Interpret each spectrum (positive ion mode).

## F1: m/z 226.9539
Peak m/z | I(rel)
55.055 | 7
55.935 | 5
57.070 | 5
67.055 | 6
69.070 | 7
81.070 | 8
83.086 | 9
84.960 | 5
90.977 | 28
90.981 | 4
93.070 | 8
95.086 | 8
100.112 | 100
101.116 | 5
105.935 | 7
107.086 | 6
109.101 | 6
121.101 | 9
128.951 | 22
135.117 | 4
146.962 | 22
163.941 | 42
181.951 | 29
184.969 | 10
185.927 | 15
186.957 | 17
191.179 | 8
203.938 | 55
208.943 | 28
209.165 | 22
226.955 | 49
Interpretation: Likely inorganic or metal-containing ion. Confidence 0.80. It comes off at 1.2 min.

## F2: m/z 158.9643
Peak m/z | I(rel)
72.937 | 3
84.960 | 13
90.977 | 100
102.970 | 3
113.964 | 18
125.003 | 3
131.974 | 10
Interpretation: Likely inorganic or metal-containing ion. Confidence 0.80. It comes off at 0.3 min.

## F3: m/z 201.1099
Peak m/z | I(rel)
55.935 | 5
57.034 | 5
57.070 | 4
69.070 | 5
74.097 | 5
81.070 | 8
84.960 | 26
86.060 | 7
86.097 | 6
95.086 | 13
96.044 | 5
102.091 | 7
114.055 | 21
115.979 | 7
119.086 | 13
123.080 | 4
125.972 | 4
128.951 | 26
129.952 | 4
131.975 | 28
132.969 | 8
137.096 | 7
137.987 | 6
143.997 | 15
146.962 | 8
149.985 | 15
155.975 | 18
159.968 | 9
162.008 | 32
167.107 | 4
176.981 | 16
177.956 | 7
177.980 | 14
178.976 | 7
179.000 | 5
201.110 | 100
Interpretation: By mass alone: 57.070 C4H9+. It comes off at 1.0 min.

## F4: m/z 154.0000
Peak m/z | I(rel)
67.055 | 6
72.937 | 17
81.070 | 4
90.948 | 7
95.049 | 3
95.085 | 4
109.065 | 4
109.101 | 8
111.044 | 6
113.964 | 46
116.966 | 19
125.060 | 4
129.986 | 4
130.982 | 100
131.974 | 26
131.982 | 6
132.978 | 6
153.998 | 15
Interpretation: Likely inorganic or metal-containing ion. Confidence 0.80. It comes off at 0.8 min.

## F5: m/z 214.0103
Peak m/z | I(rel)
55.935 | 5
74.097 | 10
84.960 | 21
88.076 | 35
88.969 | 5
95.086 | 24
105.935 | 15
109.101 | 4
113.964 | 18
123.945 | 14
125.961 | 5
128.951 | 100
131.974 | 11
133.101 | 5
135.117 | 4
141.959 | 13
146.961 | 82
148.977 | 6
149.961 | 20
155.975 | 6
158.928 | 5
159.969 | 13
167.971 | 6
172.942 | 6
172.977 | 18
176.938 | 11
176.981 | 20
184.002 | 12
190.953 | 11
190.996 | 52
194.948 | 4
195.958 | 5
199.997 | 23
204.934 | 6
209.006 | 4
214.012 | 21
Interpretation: Likely inorganic or metal-containing ion. Confidence 0.80. It comes off at 0.3 min.

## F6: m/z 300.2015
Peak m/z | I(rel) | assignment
74.097 | 4 | 
84.960 | 4 | 
89.060 | 100 | C4H9O2+
102.091 | 3 | 
133.086 | 48 | C6H13O3+ (C6H17NO4 lost)
177.112 | 13 | 
197.834 | 4 | 
239.149 | 5 | C10H23O6+ (C2H7NO lost)
248.940 | 7 | 
283.175 | 41 | C12H27O7+ (NH3 lost)
284.177 | 5 | 
Interpretation: [M+NH4]+ of C12H26O7; best candidate, uncertain: Hexaethylene glycol, OCCOCCOCCOCCOCCOCCO. Class: Organooxygen compounds. Confidence 0.56. It comes off at 1.5 min.
Ranked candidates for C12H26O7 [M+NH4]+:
- 56% Hexaethylene glycol, OCCOCCOCCOCCOCCOCCO
- 44% something else

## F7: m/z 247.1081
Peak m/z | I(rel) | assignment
56.050 | 3 | 
84.045 | 27 | C4H6NO+ (C9H9NO2 lost)
84.960 | 11 | 
91.054 | 57 | C7H7+ benzyl/tropylium
92.058 | 4 | 
124.087 | 100 | 
125.091 | 5 | 
129.066 | 56 | C5H9N2O2+ (piece *NC1CCC(=O)NC1=O)
136.075 | 21 | C8H10NO+ (piece *NC(=O)Cc1ccccc1)
148.087 | 4 | 
192.911 | 6 | 
210.922 | 4 | 
224.959 | 4 | 
Interpretation: [M+H]+ of C13H14N2O3, probably Antineoplaston A10, O=C1CCC(NC(=O)Cc2ccccc2)C(=O)N1. Class: Carboxylic acids and derivatives. Confidence 0.77. It comes off at 0.1 min.
Ranked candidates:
- 77% Antineoplaston A10, O=C1CCC(NC(=O)Cc2ccccc2)C(=O)N1 as [M+H]+
- 14% Phenylacetylglutamine, NC(=O)CCC(NC(=O)Cc1ccccc1)C(=O)O as [M+H-H2O]+
- 9% something else

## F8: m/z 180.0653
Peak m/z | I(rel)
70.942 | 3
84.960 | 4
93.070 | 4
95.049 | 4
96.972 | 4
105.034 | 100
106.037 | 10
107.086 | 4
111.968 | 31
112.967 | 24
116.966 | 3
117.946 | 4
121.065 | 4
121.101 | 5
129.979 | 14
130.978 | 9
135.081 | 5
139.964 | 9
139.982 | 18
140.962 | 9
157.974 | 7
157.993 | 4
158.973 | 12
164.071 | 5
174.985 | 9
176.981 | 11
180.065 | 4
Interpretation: Composition C9H10NO3+; not identified further. Much of the strong signal is not assigned to this ion. It comes off at 0.1 min.

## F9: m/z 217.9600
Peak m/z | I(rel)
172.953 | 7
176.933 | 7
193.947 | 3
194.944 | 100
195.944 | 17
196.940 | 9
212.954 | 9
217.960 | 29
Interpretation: Likely inorganic or metal-containing ion. Confidence 0.80. It comes off at 0.1 min.

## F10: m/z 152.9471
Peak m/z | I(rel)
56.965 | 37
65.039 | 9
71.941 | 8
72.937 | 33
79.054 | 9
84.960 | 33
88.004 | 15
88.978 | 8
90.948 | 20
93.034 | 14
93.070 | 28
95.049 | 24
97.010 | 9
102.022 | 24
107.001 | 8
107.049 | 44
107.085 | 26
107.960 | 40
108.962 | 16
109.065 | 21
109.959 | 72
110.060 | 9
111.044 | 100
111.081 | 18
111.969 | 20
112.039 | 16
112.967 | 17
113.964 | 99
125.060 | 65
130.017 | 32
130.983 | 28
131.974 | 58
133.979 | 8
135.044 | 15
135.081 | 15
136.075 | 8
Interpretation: No confident match or formula. It comes off at 0.3 min.

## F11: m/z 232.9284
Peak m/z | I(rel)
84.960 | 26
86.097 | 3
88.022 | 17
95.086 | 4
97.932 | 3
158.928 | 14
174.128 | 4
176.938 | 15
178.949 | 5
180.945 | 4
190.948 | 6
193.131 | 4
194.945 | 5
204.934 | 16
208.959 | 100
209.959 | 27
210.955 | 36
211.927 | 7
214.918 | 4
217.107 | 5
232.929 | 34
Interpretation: Likely inorganic or metal-containing ion. Confidence 0.80. It comes off at 0.7 min.

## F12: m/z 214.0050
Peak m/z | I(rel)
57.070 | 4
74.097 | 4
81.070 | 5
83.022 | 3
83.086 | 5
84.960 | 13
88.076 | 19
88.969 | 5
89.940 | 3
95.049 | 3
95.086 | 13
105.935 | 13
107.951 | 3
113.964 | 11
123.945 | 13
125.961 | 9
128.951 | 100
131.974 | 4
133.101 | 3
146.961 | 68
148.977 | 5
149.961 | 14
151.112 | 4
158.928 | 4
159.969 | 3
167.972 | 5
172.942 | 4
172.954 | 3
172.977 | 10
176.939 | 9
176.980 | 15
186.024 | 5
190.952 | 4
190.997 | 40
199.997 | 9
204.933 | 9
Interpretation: Likely iron adduct ion: FeC6H10N2O3+. This scan alone may not settle the call. Confidence 0.87. It comes off at 0.4 min.

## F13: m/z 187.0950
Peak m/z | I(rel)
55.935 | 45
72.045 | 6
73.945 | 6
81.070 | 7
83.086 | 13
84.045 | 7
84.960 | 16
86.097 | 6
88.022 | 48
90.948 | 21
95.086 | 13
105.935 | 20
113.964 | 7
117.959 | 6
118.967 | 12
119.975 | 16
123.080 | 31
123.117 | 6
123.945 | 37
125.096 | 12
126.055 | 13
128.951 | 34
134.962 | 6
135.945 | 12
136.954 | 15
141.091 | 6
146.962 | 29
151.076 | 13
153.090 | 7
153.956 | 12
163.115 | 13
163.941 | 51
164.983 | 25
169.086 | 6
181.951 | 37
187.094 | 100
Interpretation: Likely inorganic or metal-containing ion. This scan alone may not settle the call. Confidence 0.78. It comes off at 0.5 min.

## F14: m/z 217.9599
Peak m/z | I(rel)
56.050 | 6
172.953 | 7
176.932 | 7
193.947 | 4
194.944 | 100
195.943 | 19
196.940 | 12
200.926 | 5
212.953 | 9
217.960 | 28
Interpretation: Likely inorganic or metal-containing ion. Confidence 0.80. It comes off at 0.8 min.

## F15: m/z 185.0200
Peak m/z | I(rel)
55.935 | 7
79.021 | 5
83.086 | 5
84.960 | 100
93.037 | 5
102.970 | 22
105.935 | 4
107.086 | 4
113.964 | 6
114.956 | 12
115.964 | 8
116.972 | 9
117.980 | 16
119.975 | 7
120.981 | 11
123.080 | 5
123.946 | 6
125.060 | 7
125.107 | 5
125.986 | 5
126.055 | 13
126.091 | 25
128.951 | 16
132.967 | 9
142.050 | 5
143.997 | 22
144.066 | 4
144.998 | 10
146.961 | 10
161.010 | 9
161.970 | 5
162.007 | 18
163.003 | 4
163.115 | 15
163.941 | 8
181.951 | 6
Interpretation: Ion formula probably C9H6NaO3+. Another ion of the same compound would help confirm this. Much of the strong signal is not assigned to this ion. It comes off at 0.4 min.

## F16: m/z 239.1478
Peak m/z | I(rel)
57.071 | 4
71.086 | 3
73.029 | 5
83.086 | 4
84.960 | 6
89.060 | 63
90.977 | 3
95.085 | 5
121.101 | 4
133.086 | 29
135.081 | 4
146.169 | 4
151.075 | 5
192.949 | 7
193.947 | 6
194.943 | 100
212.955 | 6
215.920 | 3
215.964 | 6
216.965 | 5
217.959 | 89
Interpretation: Composition C10H23O6+; not identified further. Much of the strong signal is not assigned to this ion. It comes off at 0.9 min.

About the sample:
Instrument: Q Exactive
Study design: Data set from a Q Exactive LC-MS/MS study of a cyclic peptide natural product, 94NPD2, which is similar to veraguamides. The runs include the sample, related fraction, blanks and a standard mix; no comparison between biological conditions is designed.
Run type: blank
Method: Q Exactive, Vanquish, DDA, positive mode
Study: cyclic peptide 94NPD2 - positive mode
